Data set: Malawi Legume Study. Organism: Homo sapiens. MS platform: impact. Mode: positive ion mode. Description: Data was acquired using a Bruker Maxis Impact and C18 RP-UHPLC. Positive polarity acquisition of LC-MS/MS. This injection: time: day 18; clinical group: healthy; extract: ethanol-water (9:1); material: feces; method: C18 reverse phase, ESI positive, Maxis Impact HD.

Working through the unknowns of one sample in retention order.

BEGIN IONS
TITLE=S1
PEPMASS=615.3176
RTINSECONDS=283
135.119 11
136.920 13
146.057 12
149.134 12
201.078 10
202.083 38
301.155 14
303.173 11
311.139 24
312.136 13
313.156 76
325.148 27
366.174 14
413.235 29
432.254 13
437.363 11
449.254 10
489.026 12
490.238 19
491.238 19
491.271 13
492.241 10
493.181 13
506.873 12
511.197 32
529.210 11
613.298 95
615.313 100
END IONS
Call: Ion formula probably C33H44N4NaO6+. This scan alone may not settle the call. Confidence 0.73.
Fragment ions: 201.078: C10H9N4O+; 491.238: C28H36NaO6+ (C5H8N4 lost); 491.271: C31H36N2NaO2+ (C2H8N2O4 lost); 529.210: C27H30N4NaO6+ (C6H14 lost); 615.313: precursor
Ranked candidates for C33H44N4O6 [M+Na]+: Urobilinogen, CCC1=C(C)C(Cc2[nH]c(Cc3[nH]c(CC4NC(=O)C(C)=C4CC)c(C)c3CCC(=O)O)c(CCC(=O)O)c2C)NC1=O, p=0.29; none of these, p=0.71

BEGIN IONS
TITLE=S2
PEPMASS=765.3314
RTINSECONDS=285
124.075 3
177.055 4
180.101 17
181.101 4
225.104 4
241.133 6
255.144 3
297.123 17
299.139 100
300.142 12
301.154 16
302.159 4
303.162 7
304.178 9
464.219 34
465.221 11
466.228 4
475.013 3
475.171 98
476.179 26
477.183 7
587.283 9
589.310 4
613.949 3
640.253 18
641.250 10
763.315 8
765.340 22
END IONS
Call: Likely formula C39H48N4O12 ([M+H]+, ion C39H49N4O12+). Confidence 0.74.
Fragment ions: 177.055: C10H9O3+; 180.101: C10H14NO2+; 241.133: C15H17N2O+; 297.123: C17H17N2O3+; 299.139: C17H19N2O3+; 301.154: C17H21N2O3+; 765.340: precursor

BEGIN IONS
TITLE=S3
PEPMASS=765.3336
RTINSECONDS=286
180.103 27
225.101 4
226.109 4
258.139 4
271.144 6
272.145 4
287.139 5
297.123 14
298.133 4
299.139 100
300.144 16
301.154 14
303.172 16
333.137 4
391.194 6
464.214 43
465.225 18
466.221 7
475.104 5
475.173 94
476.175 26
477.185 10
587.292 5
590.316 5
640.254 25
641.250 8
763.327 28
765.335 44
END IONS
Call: Likely formula C39H48N4O12 ([M+H]+, ion C39H49N4O12+). Likely class: Tetrapyrroles and derivatives. Confidence 0.74.
Fragment ions: 180.103: C10H14NO2+; 225.101: C14H13N2O+; 271.144: C16H19N2O2+; 287.139: C16H19N2O3+; 297.123: C17H17N2O3+; 298.133: C20H16N3+; 299.139: C17H19N2O3+; 301.154: C17H21N2O3+; 303.172: C17H23N2O3+; 464.214: C20H34NO11+; 475.104: C26H19O9+; 765.335: precursor

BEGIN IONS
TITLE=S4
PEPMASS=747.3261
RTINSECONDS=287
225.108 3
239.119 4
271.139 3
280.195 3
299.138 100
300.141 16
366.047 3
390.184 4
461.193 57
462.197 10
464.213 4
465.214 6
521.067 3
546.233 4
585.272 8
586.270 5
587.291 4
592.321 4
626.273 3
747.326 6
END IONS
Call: Ion formula probably C39H47N4O11+. Confidence 0.58.
Fragment ions: 299.138: C17H19N2O3+; 585.272: C33H37N4O6+ (C6H10O5 lost); 586.270: C37H36N3O4+ (C2H11NO7 lost); 747.326: precursor
Ranked candidates for C39H46N4O11 [M+H]+: C=CC1=C(C)C(=Cc2[nH]c(Cc3[nH]c(C=C4NC(=O)C(C)=C4C=C)c(C)c3CCC(=O)OCC3OC(O)C(O)C(O)C3O)c(CCC(=O)O)c2C)NC1=O, p=0.43; none of these, p=0.57

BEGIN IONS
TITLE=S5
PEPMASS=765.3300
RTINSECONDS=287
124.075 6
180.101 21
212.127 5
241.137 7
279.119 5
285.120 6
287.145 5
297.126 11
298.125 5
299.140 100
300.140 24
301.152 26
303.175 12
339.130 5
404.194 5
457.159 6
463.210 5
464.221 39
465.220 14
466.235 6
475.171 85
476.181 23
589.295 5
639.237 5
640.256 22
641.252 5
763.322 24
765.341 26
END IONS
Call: Likely formula C39H48N4O12 ([M+H]+, ion C39H49N4O12+). Likely class: Tetrapyrroles and derivatives. Confidence 0.74.
Fragment ions: 180.101: C10H14NO2+; 297.126: C22H17O+; 299.140: C17H19N2O3+; 303.175: C22H23O+; 475.171: C23H27N2O9+; 476.181: C26H26N3O6+; 639.237: C36H35N2O9+ (C3H14N2O3 lost); 641.252: C36H37N2O9+ (C3H12N2O3 lost); 765.341: precursor

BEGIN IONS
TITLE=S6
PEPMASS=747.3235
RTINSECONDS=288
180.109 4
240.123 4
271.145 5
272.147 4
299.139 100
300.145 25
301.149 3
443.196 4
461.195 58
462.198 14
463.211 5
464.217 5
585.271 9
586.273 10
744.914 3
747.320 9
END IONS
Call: [M+H]+ of C39H46N4O11; a weak lead is C=CC1=C(C)C(=Cc2[nH]c(Cc3[nH]c(C=C4NC(=O)C(C)=C4C=C)c(C)c3CCC(=O)OCC3OC(O)C(O)C(O)C3O)c(CCC(=O)O)c2C)NC1=O or something close to it. Confidence 0.51.
Fragment ions: 240.123: C12H18NO4+; 271.145: C16H19N2O2+; 299.139: C17H19N2O3+; 464.217: C26H30N3O5+; 585.271: C33H37N4O6+ (C6H10O5 lost); 747.320: precursor
Ranked candidates for C39H46N4O11 [M+H]+: C=CC1=C(C)C(=Cc2[nH]c(Cc3[nH]c(C=C4NC(=O)C(C)=C4C=C)c(C)c3CCC(=O)OCC3OC(O)C(O)C(O)C3O)c(CCC(=O)O)c2C)NC1=O, p=0.08; C=CC1=C(C)C(=Cc2[nH]c(Cc3[nH]c(C=C4NC(=O)C(C)=C4C=C)c(C)c3CCC(=O)O)c(CCC(=O)OC3OC(CO)C(O)C(O)C3O)c2C)NC1=O, p=0.08; C=CC1=C(C)C(=Cc2[nH]c(Cc3[nH]c(C=C4NC(=O)C(C)=C4C=C)c(C)c3CCC(=O)O)c(CCC(=O)OC3C(O)OC(CO)C(O)C3O)c2C)NC1=O (in silico), p=0.03; none of these, p=0.81

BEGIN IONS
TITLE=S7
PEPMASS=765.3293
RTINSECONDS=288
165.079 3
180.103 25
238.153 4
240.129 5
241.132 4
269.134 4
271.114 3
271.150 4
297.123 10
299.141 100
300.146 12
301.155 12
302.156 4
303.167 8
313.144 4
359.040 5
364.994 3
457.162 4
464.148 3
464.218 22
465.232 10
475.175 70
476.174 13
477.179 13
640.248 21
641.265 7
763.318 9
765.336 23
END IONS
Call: Likely formula C39H48N4O12 ([M+H]+, ion C39H49N4O12+). Confidence 0.74.
Fragment ions: 180.103: C10H14NO2+; 241.132: C15H17N2O+; 297.123: C17H17N2O3+; 301.155: C17H21N2O3+; 303.167: C12H23N4O5+; 464.218: C26H30N3O5+; 640.248: C32H38N3O11+ (C7H11NO lost); 765.336: precursor

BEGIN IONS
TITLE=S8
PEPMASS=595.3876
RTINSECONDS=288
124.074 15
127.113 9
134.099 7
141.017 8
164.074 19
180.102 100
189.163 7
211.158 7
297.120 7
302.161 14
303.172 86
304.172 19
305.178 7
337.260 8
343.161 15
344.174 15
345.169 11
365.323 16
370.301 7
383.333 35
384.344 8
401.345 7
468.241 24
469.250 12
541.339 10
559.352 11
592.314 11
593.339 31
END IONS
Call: Ion formula C33H55O9+; adduct and structure open. This scan alone may not settle the call. Much of the strong signal is not assigned to this ion.

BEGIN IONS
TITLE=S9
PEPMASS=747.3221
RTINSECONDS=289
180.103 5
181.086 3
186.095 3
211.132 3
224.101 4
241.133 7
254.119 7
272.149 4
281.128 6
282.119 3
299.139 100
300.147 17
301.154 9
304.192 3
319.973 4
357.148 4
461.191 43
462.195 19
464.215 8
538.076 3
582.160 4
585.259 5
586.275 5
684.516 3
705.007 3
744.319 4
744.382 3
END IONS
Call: Ion formula probably C39H47N4O11+. Confidence 0.65.
Fragment ions: 180.103: C10H14NO2+; 241.133: C15H17N2O+; 254.119: C16H16NO2+; 281.128: C17H17N2O2+; 299.139: C17H19N2O3+; 301.154: C17H21N2O3+; 586.275: C30H40N3O9+ (C9H7NO2 lost)
Ranked candidates for C39H46N4O11 [M+H]+: C=CC1=C(C)C(=Cc2[nH]c(Cc3[nH]c(C=C4NC(=O)C(C)=C4C=C)c(C)c3CCC(=O)OCC3OC(O)C(O)C(O)C3O)c(CCC(=O)O)c2C)NC1=O, p=0.38; C=CC1=C(C)C(=Cc2[nH]c(Cc3[nH]c(C=C4NC(=O)C(C)=C4C=C)c(C)c3CCC(=O)O)c(CCC(=O)OC3OC(CO)C(O)C(O)C3O)c2C)NC1=O, p=0.11; none of these, p=0.51

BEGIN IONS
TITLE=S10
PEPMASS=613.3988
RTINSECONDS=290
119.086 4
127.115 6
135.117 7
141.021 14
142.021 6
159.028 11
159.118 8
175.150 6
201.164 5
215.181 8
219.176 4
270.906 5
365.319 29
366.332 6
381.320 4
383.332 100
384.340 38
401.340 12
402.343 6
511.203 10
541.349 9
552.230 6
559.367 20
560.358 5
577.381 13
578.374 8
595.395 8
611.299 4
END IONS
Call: [M+H]+ of C33H56O10; a weak lead is cholestane-3,7,12,25-tetrol-3-glucuronide, CC(CCCC(C)(C)O)C1CCC2C3C(O)CC4CC(OC5OC(C(=O)O)C(O)C(O)C5O)CCC4(C)C3CC(O)C12C or something close to it. Confidence 0.51.
Fragment ions: 119.086: C9H11+; 135.117: C10H15+; 159.028: C6H7O5+; 159.118: C12H15+; 201.164: C15H21+; 215.181: C16H23+; 383.332: C27H43O+; 401.340: C27H45O2+; 541.349: C33H49O6+ (H8O4 lost); 559.367: C33H51O7+ (3 H2O lost)
Ranked candidates for C33H56O10 [M+H]+: cholestane-3,7,12,25-tetrol-3-glucuronide, CC(CCCC(C)(C)O)C1CCC2C3C(O)CC4CC(OC5OC(C(=O)O)C(O)C(O)C5O)CCC4(C)C3CC(O)C12C, p=0.19; none of these, p=0.81

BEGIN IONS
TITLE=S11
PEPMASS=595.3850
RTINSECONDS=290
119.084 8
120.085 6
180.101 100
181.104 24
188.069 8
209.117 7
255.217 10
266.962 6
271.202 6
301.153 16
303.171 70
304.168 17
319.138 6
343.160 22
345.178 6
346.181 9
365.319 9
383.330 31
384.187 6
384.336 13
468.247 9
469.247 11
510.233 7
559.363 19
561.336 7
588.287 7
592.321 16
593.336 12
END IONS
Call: Ion formula C33H55O9+; adduct and structure open. This scan alone may not settle the call.

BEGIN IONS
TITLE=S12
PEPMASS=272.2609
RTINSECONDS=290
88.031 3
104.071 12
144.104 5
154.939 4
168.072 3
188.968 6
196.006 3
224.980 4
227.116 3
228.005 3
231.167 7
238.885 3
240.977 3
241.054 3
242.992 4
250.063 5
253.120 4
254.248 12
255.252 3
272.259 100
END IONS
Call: Ion formula C16H34NO2+; adduct and structure open. This scan alone may not settle the call.

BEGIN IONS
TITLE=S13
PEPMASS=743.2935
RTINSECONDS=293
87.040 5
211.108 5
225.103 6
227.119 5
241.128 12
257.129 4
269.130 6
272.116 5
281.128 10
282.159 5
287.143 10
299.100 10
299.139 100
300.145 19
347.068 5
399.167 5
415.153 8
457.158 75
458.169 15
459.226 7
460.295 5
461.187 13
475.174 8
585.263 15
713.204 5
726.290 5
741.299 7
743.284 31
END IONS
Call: Ion formula probably C39H43N4O11+. Confidence 0.61.
Fragment ions: 211.108: C10H15N2O3+; 225.103: C14H13N2O+; 227.119: C14H15N2O+; 257.129: C15H17N2O2+; 269.130: C16H17N2O2+; 281.128: C17H17N2O2+; 282.159: C17H20N3O+; 299.139: C17H19N2O3+; 460.295: C29H38N3O2+; 743.284: precursor

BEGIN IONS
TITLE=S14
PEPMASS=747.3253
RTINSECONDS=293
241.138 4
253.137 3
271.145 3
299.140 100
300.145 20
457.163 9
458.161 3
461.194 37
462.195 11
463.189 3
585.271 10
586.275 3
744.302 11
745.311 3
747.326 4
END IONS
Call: Ion formula probably C39H47N4O11+. This scan alone may not settle the call. Confidence 0.70.
Fragment ions: 241.138: C8H21N2O6+; 299.140: C17H19N2O3+; 585.271: C33H37N4O6+ (C6H10O5 lost); 747.326: precursor
Ranked candidates for C39H46N4O11 [M+H]+: C=CC1=C(C)C(=Cc2[nH]c(Cc3[nH]c(C=C4NC(=O)C(C)=C4C=C)c(C)c3CCC(=O)OCC3OC(O)C(O)C(O)C3O)c(CCC(=O)O)c2C)NC1=O, p=0.25; C=CC1=C(C)C(=Cc2[nH]c(Cc3[nH]c(C=C4NC(=O)C(C)=C4C=C)c(C)c3CCC(=O)O)c(CCC(=O)OC3OC(CO)C(O)C(O)C3O)c2C)NC1=O, p=0.05; none of these, p=0.70

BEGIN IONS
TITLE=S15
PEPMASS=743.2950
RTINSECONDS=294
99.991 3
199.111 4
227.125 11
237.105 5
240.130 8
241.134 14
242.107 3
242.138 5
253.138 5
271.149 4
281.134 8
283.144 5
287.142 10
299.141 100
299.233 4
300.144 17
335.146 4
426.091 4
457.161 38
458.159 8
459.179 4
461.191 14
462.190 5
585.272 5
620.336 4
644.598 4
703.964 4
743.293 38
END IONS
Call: Ion formula probably C39H43N4O11+. Confidence 0.61.
Fragment ions: 227.125: C7H19N2O6+; 241.134: C15H17N2O+; 253.138: C9H21N2O6+; 283.144: C17H19N2O2+; 457.161: C23H25N2O8+; 743.293: precursor

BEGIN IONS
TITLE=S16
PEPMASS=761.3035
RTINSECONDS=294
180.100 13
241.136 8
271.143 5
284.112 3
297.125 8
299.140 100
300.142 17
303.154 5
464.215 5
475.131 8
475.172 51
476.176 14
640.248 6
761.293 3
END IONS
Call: Ion formula probably C39H45N4O12+. Confidence 0.69.
Fragment ions: 241.136: C15H17N2O+; 271.143: C16H19N2O2+; 299.140: C17H19N2O3+; 303.154: C13H23N2O6+; 640.248: C32H38N3O11+ (C7H7NO lost)
Ranked candidates for C39H44N4O12 [M+H]+: Bilirubin glucuronide, C=CC1=C(C)C(=Cc2[nH]c(Cc3[nH]c(C=C4NC(=O)C(C)=C4C=C)c(C)c3CCC(=O)O)c(CCC(=O)OC3OC(C(=O)O)C(O)C(O)C3O)c2C)NC1=O, p=0.30; mono(glucosyluronic acid)bilirubin, C=CC1=C(C)C(=Cc2[nH]c(Cc3[nH]c(C=C4NC(=O)C(C)=C4C=C)c(C)c3CCC(=O)OC3OC(C(=O)O)C(O)C(O)C3O)c(CCC(=O)O)c2C)NC1=O, p=0.12; C=CC1=C(C)C(=Cc2[nH]c(Cc3[nH]c(C=C4NC(=O)C(C)=C4C=C)c(C)c3CCC(=O)O)c(CCC(=O)OC3C(O)OC(C(=O)O)C(O)C3O)c2C)NC1=O, p=0.08; none of these, p=0.50

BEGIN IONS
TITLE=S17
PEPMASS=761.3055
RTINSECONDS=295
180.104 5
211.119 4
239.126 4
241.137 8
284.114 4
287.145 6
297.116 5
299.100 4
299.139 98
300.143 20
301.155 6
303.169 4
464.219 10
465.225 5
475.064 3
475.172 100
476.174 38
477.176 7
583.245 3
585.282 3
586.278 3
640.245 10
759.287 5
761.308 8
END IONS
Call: Ion formula probably C39H45N4O12+. Confidence 0.69.
Fragment ions: 239.126: C8H19N2O6+; 299.139: C17H19N2O3+; 301.155: C17H21N2O3+; 303.169: C17H23N2O3+; 761.308: precursor
Ranked candidates for C39H44N4O12 [M+H]+: Bilirubin glucuronide, C=CC1=C(C)C(=Cc2[nH]c(Cc3[nH]c(C=C4NC(=O)C(C)=C4C=C)c(C)c3CCC(=O)O)c(CCC(=O)OC3OC(C(=O)O)C(O)C(O)C3O)c2C)NC1=O, p=0.30; mono(glucosyluronic acid)bilirubin, C=CC1=C(C)C(=Cc2[nH]c(Cc3[nH]c(C=C4NC(=O)C(C)=C4C=C)c(C)c3CCC(=O)OC3OC(C(=O)O)C(O)C(O)C3O)c(CCC(=O)O)c2C)NC1=O, p=0.12; C=CC1=C(C)C(=Cc2[nH]c(Cc3[nH]c(C=C4NC(=O)C(C)=C4C=C)c(C)c3CCC(=O)O)c(CCC(=O)OC3C(O)OC(C(=O)O)C(O)C3O)c2C)NC1=O, p=0.08; none of these, p=0.50

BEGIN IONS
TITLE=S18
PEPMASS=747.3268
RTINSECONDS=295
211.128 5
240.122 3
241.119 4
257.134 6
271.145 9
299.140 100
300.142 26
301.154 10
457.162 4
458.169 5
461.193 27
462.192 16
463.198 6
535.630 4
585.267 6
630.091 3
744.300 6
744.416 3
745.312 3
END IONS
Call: Likely formula C39H46N4O11 ([M+H]+, ion C39H47N4O11+). Confidence 0.75.
Fragment ions: 211.128: C7H19N2O5+; 271.145: C16H19N2O2+; 299.140: C17H19N2O3+; 301.154: C17H21N2O3+; 462.192: C27H28NO6+
Ranked candidates for C39H46N4O11 [M+H]+: C=CC1=C(C)C(=Cc2[nH]c(Cc3[nH]c(C=C4NC(=O)C(C)=C4C=C)c(C)c3CCC(=O)OCC3OC(O)C(O)C(O)C3O)c(CCC(=O)O)c2C)NC1=O, p=0.22; C=CC1=C(C)C(=Cc2[nH]c(Cc3[nH]c(C=C4NC(=O)C(C)=C4C=C)c(C)c3CCC(=O)O)c(CCC(=O)OC3OC(CO)C(O)C(O)C3O)c2C)NC1=O, p=0.18; C=CC1=C(C)C(=Cc2[nH]c(Cc3[nH]c(C=C4NC(=O)C(C)=C4C=C)c(C)c3CCC(=O)OC3OC(CO)C(O)C(O)C3O)c(CCC(=O)O)c2C)NC1=O (in silico), p=0.06; none of these, p=0.54

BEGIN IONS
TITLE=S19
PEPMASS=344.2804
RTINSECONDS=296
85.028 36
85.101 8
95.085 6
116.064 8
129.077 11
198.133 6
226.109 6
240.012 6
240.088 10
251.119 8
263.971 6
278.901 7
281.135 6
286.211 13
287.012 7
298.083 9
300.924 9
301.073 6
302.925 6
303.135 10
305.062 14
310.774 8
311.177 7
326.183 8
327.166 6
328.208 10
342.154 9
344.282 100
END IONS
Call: Ion formula probably C19H38NO4+.
